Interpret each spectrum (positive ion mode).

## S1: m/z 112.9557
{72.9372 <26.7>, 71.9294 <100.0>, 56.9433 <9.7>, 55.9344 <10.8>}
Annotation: Reads as inorganic or metal-containing ion. Confidence 0.80.

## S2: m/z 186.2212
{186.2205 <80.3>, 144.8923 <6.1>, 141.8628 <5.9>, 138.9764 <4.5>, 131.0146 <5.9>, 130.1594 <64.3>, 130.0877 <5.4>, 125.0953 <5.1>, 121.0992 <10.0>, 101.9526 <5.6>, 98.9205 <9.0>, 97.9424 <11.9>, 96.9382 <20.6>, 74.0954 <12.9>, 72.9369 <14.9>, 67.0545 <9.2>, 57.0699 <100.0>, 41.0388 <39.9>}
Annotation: Best ion formula, uncertain: C12H28N+. The call may need more than this one scan. Confidence 0.84.
Assigned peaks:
- 186.2205: C12H28N+ precursor
- 130.1594: C8H20N+ (loss of C4H8)
- 74.0954: C4H12N+
- 57.0699: C4H9+
- 41.0388: C3H5+

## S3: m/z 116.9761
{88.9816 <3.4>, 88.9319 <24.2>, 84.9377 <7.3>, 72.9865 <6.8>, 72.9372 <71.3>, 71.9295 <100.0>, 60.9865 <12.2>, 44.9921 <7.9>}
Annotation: Reads as inorganic or metal-containing ion. Confidence 0.80.

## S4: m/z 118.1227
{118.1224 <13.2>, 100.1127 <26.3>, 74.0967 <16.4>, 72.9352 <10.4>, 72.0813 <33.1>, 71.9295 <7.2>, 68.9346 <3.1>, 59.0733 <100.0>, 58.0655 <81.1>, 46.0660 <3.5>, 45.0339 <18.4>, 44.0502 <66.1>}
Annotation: [M+H]+ of C6H15NO, probably N,N-Diethylethanolamine, CCN(CC)CCO. Confidence 0.80.
Assigned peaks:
- 118.1224: C6H16NO+ precursor
- 100.1127: C6H14N+ (loss of H2O)
- 74.0967: C4H12N+ (loss of C2H4O)
- 72.0813: C4H10N+ (loss of C2H6O)
- 58.0655: C3H8N+ (loss of C3H8O)
- 45.0339: C2H5O+ (loss of C4H11N)
- 44.0502: C2H6N+ (loss of C4H10O)
Candidates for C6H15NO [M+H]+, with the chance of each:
- N,N-Diethylethanolamine, CCN(CC)CCO 80%
- not listed 20%

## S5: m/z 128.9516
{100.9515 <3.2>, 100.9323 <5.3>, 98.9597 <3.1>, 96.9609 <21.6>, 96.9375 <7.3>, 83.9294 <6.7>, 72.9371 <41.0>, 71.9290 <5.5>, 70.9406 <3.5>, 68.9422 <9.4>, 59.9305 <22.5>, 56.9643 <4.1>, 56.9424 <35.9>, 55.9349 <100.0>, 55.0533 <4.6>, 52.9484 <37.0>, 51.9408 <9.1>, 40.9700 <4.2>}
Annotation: Reads as inorganic or metal-containing ion. Confidence 0.80.

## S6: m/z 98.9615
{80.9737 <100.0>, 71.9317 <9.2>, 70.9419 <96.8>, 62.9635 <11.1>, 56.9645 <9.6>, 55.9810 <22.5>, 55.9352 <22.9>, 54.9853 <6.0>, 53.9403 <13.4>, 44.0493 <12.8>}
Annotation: Reads as inorganic or metal-containing ion. Confidence 0.80.

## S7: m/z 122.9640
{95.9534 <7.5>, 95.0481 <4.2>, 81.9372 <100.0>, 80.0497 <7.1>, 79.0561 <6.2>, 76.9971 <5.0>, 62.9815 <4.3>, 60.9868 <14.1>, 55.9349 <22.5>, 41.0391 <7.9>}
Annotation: Reads as inorganic or metal-containing ion. Confidence 0.80.

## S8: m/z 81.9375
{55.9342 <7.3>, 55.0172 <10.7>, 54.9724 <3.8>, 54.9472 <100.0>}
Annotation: Reads as inorganic or metal-containing ion. Confidence 0.65.

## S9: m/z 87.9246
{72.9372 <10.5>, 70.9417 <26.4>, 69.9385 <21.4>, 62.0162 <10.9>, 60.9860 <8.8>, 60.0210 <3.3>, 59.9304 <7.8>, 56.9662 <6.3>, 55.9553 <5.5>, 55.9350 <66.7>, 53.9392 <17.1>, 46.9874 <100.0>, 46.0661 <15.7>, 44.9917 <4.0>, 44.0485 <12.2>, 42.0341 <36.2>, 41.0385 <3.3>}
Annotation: Reads as inorganic or metal-containing ion. Confidence 0.80.

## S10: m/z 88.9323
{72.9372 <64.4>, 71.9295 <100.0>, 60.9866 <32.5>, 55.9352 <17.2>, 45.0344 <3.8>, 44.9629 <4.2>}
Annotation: Reads as inorganic or metal-containing ion. Confidence 0.80.

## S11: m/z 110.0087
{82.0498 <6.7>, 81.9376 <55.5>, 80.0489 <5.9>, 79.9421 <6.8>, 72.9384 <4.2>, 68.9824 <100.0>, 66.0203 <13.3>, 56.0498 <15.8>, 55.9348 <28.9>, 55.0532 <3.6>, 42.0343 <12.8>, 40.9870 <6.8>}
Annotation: Reads as inorganic or metal-containing ion. Confidence 0.80.

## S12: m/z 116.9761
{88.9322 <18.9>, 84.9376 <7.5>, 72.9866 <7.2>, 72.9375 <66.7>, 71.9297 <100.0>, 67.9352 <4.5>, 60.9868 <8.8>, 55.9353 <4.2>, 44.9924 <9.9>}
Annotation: Reads as inorganic or metal-containing ion. Confidence 0.80.

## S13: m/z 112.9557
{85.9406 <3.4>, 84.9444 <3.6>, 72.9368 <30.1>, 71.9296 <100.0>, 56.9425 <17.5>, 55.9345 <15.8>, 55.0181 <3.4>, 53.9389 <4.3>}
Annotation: Reads as inorganic or metal-containing ion. Confidence 0.80.

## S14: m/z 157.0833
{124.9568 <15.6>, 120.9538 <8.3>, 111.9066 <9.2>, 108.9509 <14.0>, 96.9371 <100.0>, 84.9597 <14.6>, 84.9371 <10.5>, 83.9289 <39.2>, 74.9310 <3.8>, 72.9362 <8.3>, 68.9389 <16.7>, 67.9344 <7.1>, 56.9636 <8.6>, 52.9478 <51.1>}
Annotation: Reads as inorganic or metal-containing ion. Confidence 0.80.

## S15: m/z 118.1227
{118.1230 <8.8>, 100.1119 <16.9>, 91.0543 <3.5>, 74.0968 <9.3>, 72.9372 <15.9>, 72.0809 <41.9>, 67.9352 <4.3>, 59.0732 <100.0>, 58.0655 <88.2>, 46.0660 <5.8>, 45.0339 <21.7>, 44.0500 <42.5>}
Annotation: [M+H]+ of C6H15NO, probably N,N-Diethylethanolamine, CCN(CC)CCO. Confidence 0.80.
Assigned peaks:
- 118.1230: C6H16NO+ precursor
- 100.1119: C6H14N+ (loss of H2O)
- 74.0968: C4H12N+ (loss of C2H4O)
- 72.0809: C4H10N+ (loss of C2H6O)
- 58.0655: C3H8N+ (loss of C3H8O)
- 45.0339: C2H5O+ (loss of C4H11N)
- 44.0500: C2H6N+ (loss of C4H10O)
Candidates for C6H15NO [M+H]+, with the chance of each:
- N,N-Diethylethanolamine, CCN(CC)CCO 80%
- not listed 20%

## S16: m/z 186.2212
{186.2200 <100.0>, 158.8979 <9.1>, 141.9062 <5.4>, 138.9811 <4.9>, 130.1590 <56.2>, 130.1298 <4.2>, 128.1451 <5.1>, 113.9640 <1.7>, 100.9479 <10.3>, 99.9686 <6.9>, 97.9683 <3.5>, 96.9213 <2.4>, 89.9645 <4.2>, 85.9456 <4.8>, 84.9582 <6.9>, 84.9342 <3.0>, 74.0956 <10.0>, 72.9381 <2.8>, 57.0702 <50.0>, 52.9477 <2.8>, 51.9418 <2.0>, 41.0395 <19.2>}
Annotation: Best ion formula, uncertain: C12H28N+. The call may need more than this one scan. Confidence 0.71.
Assigned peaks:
- 186.2200: C12H28N+ precursor
- 130.1590: C8H20N+ (loss of C4H8)
- 74.0956: C4H12N+
- 57.0702: C4H9+

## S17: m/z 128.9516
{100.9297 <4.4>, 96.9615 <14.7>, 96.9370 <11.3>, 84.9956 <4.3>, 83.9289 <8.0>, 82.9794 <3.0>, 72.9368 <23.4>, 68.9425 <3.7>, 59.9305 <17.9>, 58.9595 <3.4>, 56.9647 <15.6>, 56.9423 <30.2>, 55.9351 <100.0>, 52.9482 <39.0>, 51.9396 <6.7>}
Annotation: Reads as inorganic or metal-containing ion. Confidence 0.80.

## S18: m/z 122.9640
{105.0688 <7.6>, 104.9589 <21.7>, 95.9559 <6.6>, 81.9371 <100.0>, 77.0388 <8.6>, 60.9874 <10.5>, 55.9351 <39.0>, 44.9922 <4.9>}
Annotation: Reads as inorganic or metal-containing ion. Confidence 0.80.

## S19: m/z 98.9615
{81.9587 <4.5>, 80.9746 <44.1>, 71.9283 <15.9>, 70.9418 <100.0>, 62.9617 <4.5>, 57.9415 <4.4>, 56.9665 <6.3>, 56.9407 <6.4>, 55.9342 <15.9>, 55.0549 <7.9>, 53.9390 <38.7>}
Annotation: Reads as inorganic or metal-containing ion. Confidence 0.80.

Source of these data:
Sample origin: Homo sapiens
Acquired on: 6545 Q-TOF LC/MS
Dataset: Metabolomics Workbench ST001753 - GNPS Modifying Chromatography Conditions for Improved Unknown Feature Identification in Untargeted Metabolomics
Keywords: GNPS
